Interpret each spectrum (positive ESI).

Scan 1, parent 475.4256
55.0535: 98% = C4H7+
67.0534: 83% = C5H7+
68.0561: 17%
69.0711: 67%
70.0639: 29%
80.0572: 17%
81.0694: 100% = C6H9+
87.0436: 26% = C4H7O2+
91.0529: 36%
95.0845: 100% = C7H11+
98.0604: 27% = C5H8NO+
98.1038: 18%
107.0866: 17%
109.0998: 49%
161.1071: 28% = C10H13N2+
178.1477: 22%
208.2056: 36% = C14H26N+
210.2205: 23% = C14H28N+
218.1899: 23% = C15H24N+
220.2066: 21% = C15H26N+
260.2350: 21%
303.2853: 41%
Result: Ion formula probably C30H55N2O2+. tR 5.3 min.

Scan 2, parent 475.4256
53.0381: 15% = C4H5+
55.0547: 65% = C4H7+
57.0570: 23%
57.0706: 28% = C4H9+
58.0654: 21% = C3H8N+
67.0543: 100% = C5H7+
68.0497: 12% = C4H6N+
69.0693: 35% = C5H9+
70.0650: 29% = C4H8N+
71.0485: 13% = C4H7O+
79.0535: 13% = C6H7+
81.0695: 80% = C6H9+
82.0646: 54% = C5H8N+
95.0843: 38%
96.0799: 25% = C6H10N+
102.0929: 16%
119.0835: 22%
122.0958: 17% = C8H12N+
161.1053: 31%
174.1260: 13%
233.0554: 23%
370.0807: 17%
Result: Ion formula probably C30H55N2O2+. This scan alone may not settle the call. tR 5.3 min.

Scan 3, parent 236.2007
51.0227: 14% = C4H3+
53.0387: 28% = C4H5+
54.0345: 8% = C3H4N+
55.0542: 23% = C4H7+
56.0573: 12%
65.0376: 49% = C5H5+
66.0458: 13%
67.0410: 8%
67.0538: 20% = C5H7+
68.0580: 11%
70.0647: 6% = C4H8N+
77.0383: 85% = C6H5+
78.0453: 13%
79.0539: 53% = C6H7+
80.0492: 100% = C5H6N+
81.0471: 6%
82.0711: 6%
91.0536: 31% = C7H7+
93.0557: 10%
94.0641: 6% = C6H8N+
106.0652: 11% = C7H8N+
118.0634: 7%
Result: Likely formula C15H25NO ([M+H]+, ion C15H26NO+). tR 5.3 min.

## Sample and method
Sample origin: Tunicata
Instrument: 6545 Q-TOF LC/MS
Study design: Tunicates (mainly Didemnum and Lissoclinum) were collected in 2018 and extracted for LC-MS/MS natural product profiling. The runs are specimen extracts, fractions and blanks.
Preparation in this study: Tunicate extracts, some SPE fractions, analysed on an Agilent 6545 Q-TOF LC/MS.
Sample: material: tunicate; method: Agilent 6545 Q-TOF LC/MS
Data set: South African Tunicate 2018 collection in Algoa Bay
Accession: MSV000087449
